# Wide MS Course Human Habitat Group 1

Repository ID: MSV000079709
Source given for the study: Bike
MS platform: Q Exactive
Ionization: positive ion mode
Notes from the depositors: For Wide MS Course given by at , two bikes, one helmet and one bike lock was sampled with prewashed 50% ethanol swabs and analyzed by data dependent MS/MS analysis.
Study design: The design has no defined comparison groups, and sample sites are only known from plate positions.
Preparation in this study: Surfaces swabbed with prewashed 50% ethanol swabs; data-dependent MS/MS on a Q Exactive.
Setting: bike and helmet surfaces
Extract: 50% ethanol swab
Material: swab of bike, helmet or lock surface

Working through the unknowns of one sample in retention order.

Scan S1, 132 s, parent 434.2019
85.0289: 606 [C4H5O2+]; 97.0288: 261 [C5H5O2+]; 123.0442: 171 [C7H7O2+]; 127.0390: 281 [C6H7O3+]; 133.0495: 151 [C5H9O4+]; 145.0495: 500 [C6H9O4+]
151.0389: 611 [C8H7O3+]; 181.0495: 127 [C9H9O4+]; 303.0860: 1000 [C16H15O6+ loss of C3H17NO4]; 304.0893: 234
Call: [M+NH4]+ of C19H28O10; a weak lead is OCC1OC(OC2C(O)COC(OCCc3ccccc3)C2O)C(O)C(O)C1O or something close to it. Class: Organooxygen compounds. Confidence 0.52.

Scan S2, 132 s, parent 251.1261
85.0653: 56 [C5H9O+ loss of C7H11NaO3]; 95.0497: 45 [C6H7O+ loss of C6H13NaO3]; 99.0445: 56 [C5H7O2+ loss of C7H13NaO2]; 107.0495: 96 [C7H7O+ loss of C5H13NaO3]; 109.0651: 59 [C7H9O+ loss of C5H11NaO3]; 123.0806: 48
149.0981: 44; 175.1116: 49 [C12H15O+ loss of H5NaO3]; 192.1049: 55; 251.1253: 1000 [C12H20NaO4+ (precursor)]
Call: C12H20NaO4+; most likely C12H20O4 as [M+Na]+. No structure assigned. Confidence 0.75.

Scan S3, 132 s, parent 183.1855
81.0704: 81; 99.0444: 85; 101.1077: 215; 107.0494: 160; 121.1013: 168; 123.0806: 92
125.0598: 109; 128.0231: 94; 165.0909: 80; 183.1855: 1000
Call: C11H23N2+; most likely C11H22N2 as [M+H]+. No structure assigned.

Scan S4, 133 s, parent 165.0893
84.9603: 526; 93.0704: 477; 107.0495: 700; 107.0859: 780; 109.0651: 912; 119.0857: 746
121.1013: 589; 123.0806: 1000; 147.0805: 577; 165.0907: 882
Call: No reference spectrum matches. No formula scored well. Fragments with one fitting formula: 119.0857 C9H11+, 109.0651 C7H9O+, 107.0495 C7H7O+, 93.0704 C7H9+.

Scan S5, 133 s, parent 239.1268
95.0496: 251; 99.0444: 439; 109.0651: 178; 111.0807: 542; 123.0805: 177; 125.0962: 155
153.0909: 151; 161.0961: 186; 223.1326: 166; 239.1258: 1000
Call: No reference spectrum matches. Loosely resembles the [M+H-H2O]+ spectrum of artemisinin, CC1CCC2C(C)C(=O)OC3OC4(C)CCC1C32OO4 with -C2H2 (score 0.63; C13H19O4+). Tentative formulas, best first: C13H19O4+ 0.67. Assuming C13H19O4+: assigned ions: 161.0961 C11H13O+, 111.0807 C7H11O+, 109.0651 C7H9O+, 99.0444 C5H7O2+, 95.0496 C6H7O+.

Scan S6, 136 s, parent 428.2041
86.0969: 156 [C5H12N+]; 104.1073: 819 [C5H14NO+]; 105.1106: 55; 124.9999: 53 [C2H6O4P+]; 184.0733: 1000 [C5H15NO4P+]; 185.0769: 62
410.1930: 67 [C17H33NO8P+ loss of H2O]; 428.2034: 239 [C17H35NO9P+ (precursor)]
Call: Probably LPC 9:1;O2, C17H34NO9P, as [M+H]+. Confidence 0.78.

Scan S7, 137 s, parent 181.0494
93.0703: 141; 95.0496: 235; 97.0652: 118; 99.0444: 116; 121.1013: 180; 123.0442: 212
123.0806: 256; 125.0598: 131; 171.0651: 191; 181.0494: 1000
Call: Composition C9H9O4+; not identified further.

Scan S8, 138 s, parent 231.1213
83.0861: 1000 [C6H11+ loss of C5H8O5]; 111.0807: 605 [C7H11O+ loss of C4H8O4]; 121.1014: 292; 157.0860: 310 [C8H13O3+ loss of C3H6O2]; 167.1066: 193 [C10H15O2+ loss of CH2O2 + H2O]; 175.0965: 889 [C8H15O4+ loss of C3H4O]
184.1695: 992; 185.1730: 311; 213.1117: 461 [C11H17O4+ loss of H2O]; 231.1217: 595 [C11H19O5+ (precursor)]
Call: C11H19O5+; most likely C11H18O5 as [M+H]+. No structure assigned. Confidence 0.81.
Chance of each structure for C11H18O5 [M+H]+: 8-(oxiran-2-ylmethoxy)-8-oxooctanoic acid, O=C(O)CCCCCCC(=O)OCC1CO1 23% | none of these 77%

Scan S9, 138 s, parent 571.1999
167.0702: 76 [C9H11O3+]; 181.0494: 1000 [C9H9O4+]; 182.0528: 117; 219.1014: 152 [C13H15O3+]; 220.1048: 40; 319.1173: 44 [C17H19O6+]
Call: C26H35O14+; most likely C26H34O14 as [M+H]+. No structure assigned. Confidence 0.88.

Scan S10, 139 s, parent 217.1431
79.0548: 329 [C6H7+ loss of C5H14O4]; 83.0860: 307 [C6H11+ loss of C5H10O4]; 97.1016: 911 [C7H13+ loss of C4H8O4]; 107.0858: 393 [C8H11+ loss of C3H10O4]; 125.0961: 552; 159.0803: 271
174.0674: 256; 189.0908: 740; 201.0910: 267; 217.1431: 1000 [C11H21O4+ (precursor)]
Call: C11H21O4+; most likely C11H20O4 as [M+H]+. No structure assigned. Confidence 0.81.

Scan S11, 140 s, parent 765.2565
181.0519: 24; 185.0423: 45 [C6H10NaO5+]; 249.1121: 114 [C14H17O4+]; 250.1155: 37; 441.1524: 32 [C22H26NaO8+]; 602.1979: 34 [C28H35NaO13+•]
603.2039: 241 [C28H36NaO13+ loss of C6H10O5]; 604.2094: 95; 605.2245: 25; 765.2568: 1000 [C34H46NaO18+ (precursor)]
Call: [M+Na]+ of C34H46O18; probably Eleutheroside E, COc1cc(C2OCC3C(c4cc(OC)c(OC5OC(CO)C(O)C(O)C5O)c(OC)c4)OCC23)cc(OC)c1OC1OC(CO)C(O)C(O)C1O or a near isomer. Class: Lignan glycosides. Confidence 0.84.
Chance of each structure for C34H46O18 [M+Na]+: Eleutheroside E, COc1cc(C2OCC3C(c4cc(OC)c(OC5OC(CO)C(O)C(O)C5O)c(OC)c4)OCC23)cc(OC)c1OC1OC(CO)C(O)C(O)C1O 84% | none of these 16%

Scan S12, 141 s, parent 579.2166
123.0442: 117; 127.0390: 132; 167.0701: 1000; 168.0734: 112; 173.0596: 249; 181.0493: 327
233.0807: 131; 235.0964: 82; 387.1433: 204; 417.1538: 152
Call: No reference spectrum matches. No formula scored well. Fragments with one fitting formula: 127.0390 C6H7O3+, 123.0442 C7H7O2+.

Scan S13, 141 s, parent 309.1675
98.9757: 93; 99.0444: 112 [C5H7O2+]; 109.0651: 90 [C7H9O+]; 123.0805: 96; 125.0962: 118; 167.0697: 87 [C9H11O3+ loss of C6H15NaO2]
181.0495: 108; 249.1120: 72; 291.1617: 100; 309.1664: 1000 [C15H26NaO5+ (precursor)]
Call: Tentative composition C15H26NaO5+. This ion alone may not settle the call. Confidence 0.51.

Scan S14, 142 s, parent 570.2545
181.0495: 48 [C9H9O4+]; 189.0909: 102 [C12H13O2+]; 219.1015: 1000 [C13H15O3+]; 220.1048: 165
Call: [M+NH4]+ of C27H36O12; a weak lead is 5'-Methoxyisolariciresinol 3alpha-O-beta-glucopyranoside, COc1cc2c(cc1O)C(c1cc(OC)c(O)c(OC)c1)C(COC1OC(CO)C(O)C(O)C1O)C(CO)C2 or something close to it. Class: Lignan glycosides. Confidence 0.53.
Chance of each structure for C27H36O12 [M+NH4]+: 5'-Methoxyisolariciresinol 3alpha-O-beta-glucopyranoside, COc1cc2c(cc1O)C(c1cc(OC)c(O)c(OC)c1)C(COC1OC(CO)C(O)C(O)C1O)C(CO)C2 18% | Lyoniside, COc1cc(C2c3c(cc(OC)c(O)c3OC)CC(CO)C2COC2OCC(O)C(O)C2O)cc(OC)c1O 13% | none of these 69%

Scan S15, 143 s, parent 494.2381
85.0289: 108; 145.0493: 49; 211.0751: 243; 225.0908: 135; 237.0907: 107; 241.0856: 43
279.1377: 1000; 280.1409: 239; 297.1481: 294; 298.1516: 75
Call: C25H36NO9+; most likely C25H32O9 as [M+NH4]+. No structure assigned.
